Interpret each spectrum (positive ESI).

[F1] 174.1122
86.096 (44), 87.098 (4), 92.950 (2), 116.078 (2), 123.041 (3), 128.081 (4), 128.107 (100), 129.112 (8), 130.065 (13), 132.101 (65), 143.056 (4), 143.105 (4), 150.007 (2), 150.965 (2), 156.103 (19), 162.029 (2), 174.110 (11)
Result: C8H16NO3+; most likely C8H15NO3 as [M+H]+. No structure assigned. Class: Carboxylic acids and derivatives. A better scan would help confirm this. RT = 131 s.
Peak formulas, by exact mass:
- 132.101 C6H14NO2+ loss of C2H2O
- 128.107 C7H14NO+ loss of CH2O2
- 86.096 C5H12N+ loss of C3H4O3
Possible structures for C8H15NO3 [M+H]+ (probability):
- 0.46 N-acetyl-l-leucine, CC(=O)NC(CC(C)C)C(=O)O
- 0.09 N-Acetyl-allo-isoleucine, CCC(C)C(NC(C)=O)C(=O)O
- 0.03 N-acetyl-d-norleucine, CCCCC(NC(C)=O)C(=O)O
- 0.42 none of these

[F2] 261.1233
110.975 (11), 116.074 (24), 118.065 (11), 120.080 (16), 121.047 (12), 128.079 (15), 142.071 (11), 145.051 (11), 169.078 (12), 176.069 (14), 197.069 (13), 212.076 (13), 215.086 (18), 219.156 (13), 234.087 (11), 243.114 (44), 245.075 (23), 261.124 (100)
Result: C14H17N2O3+; most likely C14H16N2O3 as [M+H]+. No structure assigned. RT = 137 s

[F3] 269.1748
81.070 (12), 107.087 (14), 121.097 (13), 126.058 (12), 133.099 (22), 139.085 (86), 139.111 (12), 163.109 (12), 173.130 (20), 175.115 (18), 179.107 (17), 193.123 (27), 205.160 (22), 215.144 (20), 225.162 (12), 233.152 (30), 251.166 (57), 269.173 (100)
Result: Ion formula probably C15H25O4+. RT = 138 s

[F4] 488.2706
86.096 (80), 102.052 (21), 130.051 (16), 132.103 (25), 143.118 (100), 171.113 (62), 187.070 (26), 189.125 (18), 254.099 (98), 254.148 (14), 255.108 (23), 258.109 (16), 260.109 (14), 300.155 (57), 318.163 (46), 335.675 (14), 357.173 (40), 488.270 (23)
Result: Ion formula probably C21H38N5O8+. RT = 138 s.
Peak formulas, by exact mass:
- 488.270 C21H38N5O8+ precursor
- 318.163 C8H24N5O8+
- 300.155 C13H22N3O5+
- 260.109 C6H18N3O8+
- 258.109 C10H16N3O5+
- 189.125 C11H15N3+•
- 171.113 C8H15N2O2+
- 143.118 C7H15N2O+
- 132.103 C6H14NO2+
- 86.096 C5H12N+

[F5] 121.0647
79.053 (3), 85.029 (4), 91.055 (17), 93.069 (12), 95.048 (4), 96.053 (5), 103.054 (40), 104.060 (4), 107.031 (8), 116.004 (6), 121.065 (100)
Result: The ion is C8H9O+. A better scan would help confirm this. RT = 140 s.
Peak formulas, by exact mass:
- 121.065 C8H9O+ precursor
- 103.054 C8H7+ loss of H2O
- 95.048 C6H7O+ loss of C2H2
- 91.055 C7H7+ loss of CH2O

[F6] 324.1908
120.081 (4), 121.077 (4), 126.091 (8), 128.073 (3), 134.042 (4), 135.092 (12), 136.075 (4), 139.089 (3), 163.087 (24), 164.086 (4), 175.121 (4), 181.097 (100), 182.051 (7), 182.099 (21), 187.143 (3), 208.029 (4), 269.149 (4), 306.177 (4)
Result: Ion formula probably C16H26N3O4+. A better scan would help confirm this. RT = 140 s.
Peak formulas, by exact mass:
- 181.097 C9H13N2O2+
- 163.087 C9H11N2O+
- 135.092 C8H11N2+
- 126.091 C7H12NO+
- 121.077 C7H9N2+

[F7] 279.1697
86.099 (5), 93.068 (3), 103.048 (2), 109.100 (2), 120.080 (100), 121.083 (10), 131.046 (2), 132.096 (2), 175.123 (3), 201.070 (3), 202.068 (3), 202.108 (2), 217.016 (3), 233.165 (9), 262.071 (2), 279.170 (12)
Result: [M+H]+ of C15H22N2O3; a weak lead is H-Ile-Phe, CCC(C)C(N)C(=O)NC(Cc1ccccc1)C(=O)O or something close to it. Class: Carboxylic acids and derivatives. A better scan would help confirm this. RT = 140 s.
Peak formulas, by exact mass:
- 279.170 C15H23N2O3+ precursor
- 233.165 C14H21N2O+ loss of CH2O2
- 120.080 C8H10N+
Possible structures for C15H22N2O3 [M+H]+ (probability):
- 0.26 H-Ile-Phe, CCC(C)C(N)C(=O)NC(Cc1ccccc1)C(=O)O
- 0.16 H-Leu-Phe-OH, CC(C)CC(N)C(=O)NC(Cc1ccccc1)C(=O)O
- 0.58 none of these

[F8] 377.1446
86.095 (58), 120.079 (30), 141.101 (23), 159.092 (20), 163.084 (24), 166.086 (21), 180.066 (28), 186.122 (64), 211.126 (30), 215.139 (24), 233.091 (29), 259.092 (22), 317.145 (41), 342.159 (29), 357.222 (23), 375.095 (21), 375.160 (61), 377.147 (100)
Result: The ion is C17H21N4O6+. A better scan would help confirm this. RT = 141 s

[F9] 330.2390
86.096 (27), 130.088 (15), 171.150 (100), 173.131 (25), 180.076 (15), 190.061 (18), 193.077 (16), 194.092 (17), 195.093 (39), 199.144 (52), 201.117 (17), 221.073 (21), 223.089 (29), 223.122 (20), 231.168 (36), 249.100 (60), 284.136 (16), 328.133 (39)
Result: Ion formula probably C16H32N3O4+. A better scan would help confirm this. Some main peaks are unassigned, so the spectrum may be mixed. RT = 143 s

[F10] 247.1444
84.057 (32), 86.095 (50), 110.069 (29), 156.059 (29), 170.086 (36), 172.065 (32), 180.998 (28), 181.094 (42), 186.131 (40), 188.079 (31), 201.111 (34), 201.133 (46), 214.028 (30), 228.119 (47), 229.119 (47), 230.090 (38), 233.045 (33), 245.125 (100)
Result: Ion formula probably C14H19N2O2+. This spectrum alone may not be enough to confirm it. RT = 143 s

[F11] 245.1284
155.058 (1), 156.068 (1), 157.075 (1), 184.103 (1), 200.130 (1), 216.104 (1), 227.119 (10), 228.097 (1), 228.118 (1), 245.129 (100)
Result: C14H17N2O2+; most likely C14H16N2O2 as [M+H]+. No structure assigned. RT = 144 s.
Peak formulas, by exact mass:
- 245.129 C14H17N2O2+ precursor
- 227.119 C14H15N2O+ loss of H2O
- 157.075 C10H9N2+ loss of C4H8O2
- 156.068 C10H8N2+•

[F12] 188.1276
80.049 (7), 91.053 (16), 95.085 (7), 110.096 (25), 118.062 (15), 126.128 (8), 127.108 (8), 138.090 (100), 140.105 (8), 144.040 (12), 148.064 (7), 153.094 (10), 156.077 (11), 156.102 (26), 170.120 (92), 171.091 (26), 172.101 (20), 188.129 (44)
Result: C9H18NO3+; most likely C9H17NO3 as [M+H]+. No structure assigned. RT = 144 s

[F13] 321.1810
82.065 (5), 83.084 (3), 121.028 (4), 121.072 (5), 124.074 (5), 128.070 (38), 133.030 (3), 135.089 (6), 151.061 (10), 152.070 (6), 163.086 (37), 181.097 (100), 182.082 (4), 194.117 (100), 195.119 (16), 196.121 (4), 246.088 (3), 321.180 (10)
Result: Candidate ion formulas, none certain: C17H25N2O4+, score 0.58. Assuming C17H25N2O4+: fragments: 194.117 C11H16NO2+, 181.097 C9H13N2O2+, 163.086 C9H11N2O+, 152.070 C8H10NO2+, 128.070 C6H10NO2+, 121.028 C7H5O2+, 82.065 C5H8N+. RT = 145 s

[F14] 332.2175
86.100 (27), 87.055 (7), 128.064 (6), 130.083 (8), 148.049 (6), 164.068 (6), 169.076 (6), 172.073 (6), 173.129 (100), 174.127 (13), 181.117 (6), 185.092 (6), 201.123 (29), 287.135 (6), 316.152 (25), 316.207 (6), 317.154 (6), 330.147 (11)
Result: Ion formula probably C15H30N3O5+. RT = 145 s.
Peak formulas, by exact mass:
- 201.123 C9H17N2O3+
- 185.092 C8H13N2O3+
- 174.127 C12H16N+
- 173.129 C8H17N2O2+
- 169.076 C11H9N2+
- 87.055 C3H7N2O+
Possible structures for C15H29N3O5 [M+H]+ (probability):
- 0.19 Ser-Leu-Leu, CC(C)CC(NC(=O)C(CC(C)C)NC(=O)C(N)CO)C(=O)O
- 0.10 Ser-Ile-Ile, CCC(C)C(NC(=O)C(NC(=O)C(N)CO)C(C)CC)C(=O)O
- 0.07 Ser-Ile-Leu, CCC(C)C(NC(=O)C(N)CO)C(=O)NC(CC(C)C)C(=O)O
- 0.06 Thr-Val-Ile, CCC(C)C(NC(=O)C(NC(=O)C(N)C(C)O)C(C)C)C(=O)O
- 0.05 Thr-Val-Leu, CC(C)CC(NC(=O)C(NC(=O)C(N)C(C)O)C(C)C)C(=O)O
- 0.53 none of these

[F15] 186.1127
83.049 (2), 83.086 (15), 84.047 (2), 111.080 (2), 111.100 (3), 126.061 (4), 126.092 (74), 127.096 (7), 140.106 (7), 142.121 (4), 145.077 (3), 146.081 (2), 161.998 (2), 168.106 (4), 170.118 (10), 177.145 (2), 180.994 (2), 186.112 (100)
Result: C9H16NO3+; most likely C9H15NO3 as [M+H]+. No structure assigned. A better scan would help confirm this. RT = 146 s.
Peak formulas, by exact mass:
- 186.112 C9H16NO3+ precursor
- 126.092 C7H12NO+ loss of C2H4O2
- 83.086 C6H11+

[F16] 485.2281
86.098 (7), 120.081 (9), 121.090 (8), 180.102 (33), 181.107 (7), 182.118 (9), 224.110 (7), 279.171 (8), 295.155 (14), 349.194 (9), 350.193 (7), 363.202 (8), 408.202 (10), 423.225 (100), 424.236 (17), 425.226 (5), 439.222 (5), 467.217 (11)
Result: Neutral losses: H2O to 467.217. By mass alone: 120.081 C8H10N+. RT = 146 s

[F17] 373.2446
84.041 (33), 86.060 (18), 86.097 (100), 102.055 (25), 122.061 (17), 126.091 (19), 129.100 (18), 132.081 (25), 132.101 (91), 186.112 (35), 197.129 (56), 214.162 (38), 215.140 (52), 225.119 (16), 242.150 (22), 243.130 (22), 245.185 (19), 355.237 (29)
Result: Ion formula probably C17H33N4O5+. RT = 146 s.
Peak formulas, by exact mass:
- 245.185 C12H25N2O3+
- 242.150 C11H20N3O3+
- 225.119 C6H17N4O5+
- 215.140 C10H19N2O3+
- 197.129 C10H17N2O2+
- 186.112 C9H16NO3+
- 132.101 C6H14NO2+
- 132.081 C9H10N+
- 126.091 C7H12NO+
- 102.055 C4H8NO2+
- 86.097 C5H12N+
- 86.060 C4H8NO+
Possible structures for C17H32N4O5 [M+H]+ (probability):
- 0.07 Gln-Ile-Ile, CCC(C)C(NC(=O)C(NC(=O)C(N)CCC(N)=O)C(C)CC)C(=O)O
- 0.05 Gln-Ile-Leu, CCC(C)C(NC(=O)C(N)CCC(N)=O)C(=O)NC(CC(C)C)C(=O)O
- 0.05 Leu-Gln-Leu, CC(C)CC(N)C(=O)NC(CCC(N)=O)C(=O)NC(CC(C)C)C(=O)O
- 0.83 none of these

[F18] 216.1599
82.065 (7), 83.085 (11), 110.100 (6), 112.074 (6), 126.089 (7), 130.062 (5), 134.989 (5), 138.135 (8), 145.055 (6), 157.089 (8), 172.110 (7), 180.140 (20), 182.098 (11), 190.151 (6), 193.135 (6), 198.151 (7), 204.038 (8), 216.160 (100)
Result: Ion formula probably C11H22NO3+. RT = 147 s

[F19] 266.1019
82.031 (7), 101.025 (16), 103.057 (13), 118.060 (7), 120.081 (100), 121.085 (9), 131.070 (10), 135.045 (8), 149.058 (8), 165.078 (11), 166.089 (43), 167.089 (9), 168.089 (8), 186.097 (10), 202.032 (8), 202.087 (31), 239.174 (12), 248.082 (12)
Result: Tentatively N-succinyl-phenylalanine, O=C(O)CCC(=O)NC(Cc1ccccc1)C(=O)O (C13H15NO5, [M+H]+). Class: Carboxylic acids and derivatives. RT = 148 s.
Peak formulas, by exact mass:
- 202.087 C12H12NO2+ loss of CH2O2 + H2O
- 165.078 C9H11NO2+•
- 131.070 C6H11O3+
- 120.081 C8H10N+
Possible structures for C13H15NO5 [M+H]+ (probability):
- 0.68 N-succinyl-phenylalanine, O=C(O)CCC(=O)NC(Cc1ccccc1)C(=O)O
- 0.32 none of these

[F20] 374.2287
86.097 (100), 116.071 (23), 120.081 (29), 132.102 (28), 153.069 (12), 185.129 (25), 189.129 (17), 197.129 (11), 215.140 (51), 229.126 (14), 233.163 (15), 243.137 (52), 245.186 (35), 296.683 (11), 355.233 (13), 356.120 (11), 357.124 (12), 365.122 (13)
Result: Ion formula probably C17H32N3O6+. RT = 148 s.
Peak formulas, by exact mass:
- 245.186 C12H25N2O3+
- 215.140 C10H19N2O3+
- 197.129 C10H17N2O2+
- 185.129 C9H17N2O2+
- 153.069 C12H9+
- 132.102 C6H14NO2+
- 120.081 C8H10N+
- 116.071 C5H10NO2+
- 86.097 C5H12N+
Possible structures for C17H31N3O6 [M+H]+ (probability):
- 0.14 Glu-Ile-Leu, CCC(C)C(NC(=O)C(N)CCC(=O)O)C(=O)NC(CC(C)C)C(=O)O
- 0.06 Glu-Leu-Ile, CCC(C)C(NC(=O)C(CC(C)C)NC(=O)C(N)CCC(=O)O)C(=O)O
- 0.06 Leu-Glu-Ile, CCC(C)C(NC(=O)C(CCC(=O)O)NC(=O)C(N)CC(C)C)C(=O)O
- 0.06 Leu-Glu-Leu, CC(C)CC(N)C(=O)NC(CCC(=O)O)C(=O)NC(CC(C)C)C(=O)O
- 0.68 none of these

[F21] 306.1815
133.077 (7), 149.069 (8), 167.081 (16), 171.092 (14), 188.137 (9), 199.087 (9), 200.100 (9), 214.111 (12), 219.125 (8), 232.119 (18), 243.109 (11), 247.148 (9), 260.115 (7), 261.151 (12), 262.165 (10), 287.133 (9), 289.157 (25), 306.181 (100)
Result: Ion formula probably C16H24N3O3+. A better scan would help confirm this. RT = 149 s

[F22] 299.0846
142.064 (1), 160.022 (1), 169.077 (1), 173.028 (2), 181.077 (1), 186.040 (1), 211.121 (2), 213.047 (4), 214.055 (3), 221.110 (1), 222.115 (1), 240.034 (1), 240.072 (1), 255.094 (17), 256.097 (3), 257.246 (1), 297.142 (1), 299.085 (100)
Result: Ion formula probably C16H15N2O2S+. RT = 150 s.
Peak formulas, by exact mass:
- 299.085 C16H15N2O2S+ precursor
- 255.094 C15H15N2S+ loss of CO2
- 214.055 C12H10N2S+•
- 213.047 C12H9N2S+ loss of C4H6O2
- 173.028 C10H7NS+•
- 169.077 C11H9N2+
- 160.022 C9H6NS+
- 142.064 C10H8N+

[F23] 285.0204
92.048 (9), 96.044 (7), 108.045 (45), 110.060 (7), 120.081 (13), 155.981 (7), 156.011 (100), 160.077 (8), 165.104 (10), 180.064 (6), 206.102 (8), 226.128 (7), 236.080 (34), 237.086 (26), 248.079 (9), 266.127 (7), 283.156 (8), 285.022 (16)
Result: Tentatively Sulfachloropyridazine, Nc1ccc(S(=O)(=O)Nc2ccc(Cl)nn2)cc1 (C10H9ClN4O2S, [M+H]+). RT = 150 s.
Peak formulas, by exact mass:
- 285.022 C10H10ClN4O2S+ precursor
- 156.011 C6H6NO2S+
- 120.081 C8H10N+
- 110.060 C6H8NO+
- 108.045 C6H6NO+
- 96.044 C5H6NO+
Possible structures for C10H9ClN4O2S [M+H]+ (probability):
- 0.56 Sulfachloropyridazine, Nc1ccc(S(=O)(=O)Nc2ccc(Cl)nn2)cc1
- 0.31 Sulfaclozine, Nc1ccc(S(=O)(=O)Nc2cncc(Cl)n2)cc1
- 0.13 none of these

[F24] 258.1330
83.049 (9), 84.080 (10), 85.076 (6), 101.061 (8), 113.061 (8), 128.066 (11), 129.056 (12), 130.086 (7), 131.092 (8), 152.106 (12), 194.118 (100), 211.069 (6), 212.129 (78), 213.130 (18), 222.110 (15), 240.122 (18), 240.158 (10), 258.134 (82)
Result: C12H20NO5+; most likely C12H19NO5 as [M+H]+. No structure assigned. RT = 151 s.
Peak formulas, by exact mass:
- 258.134 C12H20NO5+ precursor
- 240.122 C12H18NO4+ loss of H2O
- 212.129 C11H18NO3+ loss of CH2O2
- 194.118 C11H16NO2+ loss of CH2O2 + H2O
- 130.086 C6H12NO2+
- 129.056 C9H7N+•
- 84.080 C5H10N+
- 83.049 C5H7O+

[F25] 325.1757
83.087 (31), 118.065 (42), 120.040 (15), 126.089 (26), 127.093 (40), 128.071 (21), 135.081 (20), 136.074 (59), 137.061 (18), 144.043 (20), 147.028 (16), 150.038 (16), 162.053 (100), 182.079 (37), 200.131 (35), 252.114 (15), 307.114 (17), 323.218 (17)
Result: Ion formula probably C16H25N2O5+. RT = 153 s

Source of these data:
Organism or sample type: Homo sapiens
MS platform: maXis
Clinical group: healthy
Extract: methanol-water (1:1)
Method: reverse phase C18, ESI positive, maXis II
Material: feces
Data set: twin study
